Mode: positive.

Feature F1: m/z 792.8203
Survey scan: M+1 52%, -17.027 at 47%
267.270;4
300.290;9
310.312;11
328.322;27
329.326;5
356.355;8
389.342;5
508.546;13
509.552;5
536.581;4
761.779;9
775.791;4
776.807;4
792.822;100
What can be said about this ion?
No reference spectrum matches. No formula scored well. Neutral losses: NH3 to 775.791, CH5N to 761.779. Eluted at 985 s.

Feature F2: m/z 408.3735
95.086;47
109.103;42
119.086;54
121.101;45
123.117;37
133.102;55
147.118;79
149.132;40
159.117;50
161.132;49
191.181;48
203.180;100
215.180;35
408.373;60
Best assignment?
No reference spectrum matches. No formula scored well. Low-mass fragments fit 159.117 C12H15+, 149.132 C11H17+, 147.118 C11H15+, 133.102 C10H13+, 123.117 C9H15+, 121.101 C9H13+, 119.086 C9H11+, 109.103 C8H13+, 95.086 C7H11+. Eluted at 990 s.

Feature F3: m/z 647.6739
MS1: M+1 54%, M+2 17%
135.117;30 C10H15+
139.113;16 C9H15O+
149.132;31 C11H17+
163.149;28 C12H19+
177.055;14
177.166;29
181.158;14 C12H21O+
191.178;15
195.176;14 C13H23O+
247.243;100 C18H31+
248.245;17
265.254;95 C18H33O+
266.258;17
283.266;14
Which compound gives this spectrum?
Ion formula probably C44H87O2+. Confidence 0.52. Eluted at 993 s.
Structure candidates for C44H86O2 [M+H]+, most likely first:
23-methylpentacosyl (Z)-octadec-9-enoate, CCCCCCCCC=CCCCCCCCC(=O)OCCCCCCCCCCCCCCCCCCCCCCC(C)CC, p=26%
1-O-24-methylpentacosyl oleate, CCCCCCCCC=CCCCCCCCC(=O)OCCCCCCCCCCCCCCCCCCCCCCCC(C)C, p=7%
something else, p=67%

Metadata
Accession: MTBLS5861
